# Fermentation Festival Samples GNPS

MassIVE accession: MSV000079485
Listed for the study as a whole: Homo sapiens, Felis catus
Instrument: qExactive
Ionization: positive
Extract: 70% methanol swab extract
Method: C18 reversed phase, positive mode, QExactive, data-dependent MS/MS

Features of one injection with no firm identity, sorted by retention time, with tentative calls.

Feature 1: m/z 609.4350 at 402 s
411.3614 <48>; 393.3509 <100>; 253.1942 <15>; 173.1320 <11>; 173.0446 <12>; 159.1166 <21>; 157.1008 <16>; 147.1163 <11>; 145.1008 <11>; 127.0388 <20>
By mass alone: 173.1320 C13H17+, 159.1166 C12H15+, 157.1008 C12H13+, 147.1163 C11H15+, 145.1008 C11H13+, 127.0388 C6H7O3+.

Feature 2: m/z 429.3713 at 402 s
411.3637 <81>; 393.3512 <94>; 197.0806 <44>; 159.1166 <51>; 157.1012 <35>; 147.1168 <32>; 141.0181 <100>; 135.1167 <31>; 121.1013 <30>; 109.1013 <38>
By mass alone: 159.1166 C12H15+, 157.1012 C12H13+, 147.1168 C11H15+, 135.1167 C10H15+, 121.1013 C9H13+, 109.1013 C8H13+.

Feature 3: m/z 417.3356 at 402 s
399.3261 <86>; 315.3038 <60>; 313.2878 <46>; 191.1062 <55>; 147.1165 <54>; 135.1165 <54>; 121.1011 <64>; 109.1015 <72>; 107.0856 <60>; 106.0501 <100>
By mass alone: 147.1165 C11H15+, 135.1165 C10H15+, 121.1011 C9H13+, 109.1015 C8H13+, 107.0856 C8H11+, 106.0501 C3H8NO3+.

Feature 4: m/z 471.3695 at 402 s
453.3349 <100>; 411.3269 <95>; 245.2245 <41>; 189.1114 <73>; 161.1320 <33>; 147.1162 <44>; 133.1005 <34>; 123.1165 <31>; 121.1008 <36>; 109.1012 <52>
By mass alone: 161.1320 C12H17+, 147.1162 C11H15+, 133.1005 C10H13+, 123.1165 C9H15+, 121.1008 C9H13+, 109.1012 C8H13+.

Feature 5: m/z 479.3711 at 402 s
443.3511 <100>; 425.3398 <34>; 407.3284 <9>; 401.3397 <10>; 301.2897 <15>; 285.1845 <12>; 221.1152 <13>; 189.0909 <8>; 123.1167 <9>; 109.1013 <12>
By mass alone: 123.1167 C9H15+, 109.1013 C8H13+.

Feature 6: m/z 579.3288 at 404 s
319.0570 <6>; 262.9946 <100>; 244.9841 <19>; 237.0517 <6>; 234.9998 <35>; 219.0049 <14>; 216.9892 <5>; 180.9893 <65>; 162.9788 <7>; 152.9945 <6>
No confident match or formula.

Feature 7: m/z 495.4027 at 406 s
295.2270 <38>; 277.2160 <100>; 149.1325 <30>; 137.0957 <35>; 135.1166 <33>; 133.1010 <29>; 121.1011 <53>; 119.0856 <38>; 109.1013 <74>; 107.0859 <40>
By mass alone: 149.1325 C11H17+, 135.1166 C10H15+, 133.1010 C10H13+, 121.1011 C9H13+, 119.0856 C9H11+, 109.1013 C8H13+, 107.0859 C8H11+.

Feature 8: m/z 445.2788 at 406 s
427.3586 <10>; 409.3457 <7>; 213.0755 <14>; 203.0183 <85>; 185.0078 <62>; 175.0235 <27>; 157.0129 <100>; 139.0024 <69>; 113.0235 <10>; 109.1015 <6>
By mass alone: 113.0235 C5H5O3+, 109.1015 C8H13+.

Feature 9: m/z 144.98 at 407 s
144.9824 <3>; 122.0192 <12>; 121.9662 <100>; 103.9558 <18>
Likely inorganic or metal-containing ion. Confidence 0.80.

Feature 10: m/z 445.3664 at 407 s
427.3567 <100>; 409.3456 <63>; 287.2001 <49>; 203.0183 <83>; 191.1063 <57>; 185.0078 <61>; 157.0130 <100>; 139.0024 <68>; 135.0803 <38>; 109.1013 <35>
By mass alone: 135.0803 C9H11O+, 109.1013 C8H13+.

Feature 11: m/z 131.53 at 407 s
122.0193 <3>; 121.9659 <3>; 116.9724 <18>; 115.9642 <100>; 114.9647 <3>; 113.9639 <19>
Likely inorganic or metal-containing ion. Confidence 0.80.

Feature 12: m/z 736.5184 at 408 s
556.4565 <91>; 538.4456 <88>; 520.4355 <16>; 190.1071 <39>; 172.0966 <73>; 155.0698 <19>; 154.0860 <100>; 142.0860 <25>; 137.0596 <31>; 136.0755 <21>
By mass alone: 154.0860 C8H12NO2+, 142.0860 C7H12NO2+, 136.0755 C8H10NO+. Commonly read as 136.0755 (tyrosine immonium), though other structures fit.

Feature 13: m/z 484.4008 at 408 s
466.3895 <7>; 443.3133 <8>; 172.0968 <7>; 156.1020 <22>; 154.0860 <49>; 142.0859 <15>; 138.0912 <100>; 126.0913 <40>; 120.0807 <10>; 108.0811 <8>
By mass alone: 172.0968 C8H14NO3+, 156.1020 C8H14NO2+, 154.0860 C8H12NO2+, 138.0912 C8H12NO+, 126.0913 C7H12NO+, 120.0807 C8H10N+, 108.0811 C7H10N+.

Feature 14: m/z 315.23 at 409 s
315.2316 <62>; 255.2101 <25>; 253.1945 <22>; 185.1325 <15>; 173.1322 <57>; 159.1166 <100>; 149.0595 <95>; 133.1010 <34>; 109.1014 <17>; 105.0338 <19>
By mass alone: 173.1322 C13H17+, 159.1166 C12H15+, 133.1010 C10H13+, 109.1014 C8H13+.

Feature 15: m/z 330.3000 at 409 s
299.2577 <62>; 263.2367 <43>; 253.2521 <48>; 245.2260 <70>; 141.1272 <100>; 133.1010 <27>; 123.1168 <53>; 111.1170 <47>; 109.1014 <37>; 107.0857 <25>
By mass alone: 141.1272 C9H17O+, 123.1168 C9H15+, 111.1170 C8H15+, 109.1014 C8H13+, 107.0857 C8H11+.
